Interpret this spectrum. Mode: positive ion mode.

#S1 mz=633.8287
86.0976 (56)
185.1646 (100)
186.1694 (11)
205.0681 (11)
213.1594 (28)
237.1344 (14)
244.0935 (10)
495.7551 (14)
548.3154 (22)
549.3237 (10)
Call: No annotation. RT 223 s.

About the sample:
Source: Kyphosus cinerascens
MS platform: maXis
Preparation in this study: Gut section extracts analysed by untargeted LC-MS/MS on a maXis qTOF instrument; extraction blanks included.
Sample: setting: wild-caught; treatment: wild diet; material: stomach
Dataset: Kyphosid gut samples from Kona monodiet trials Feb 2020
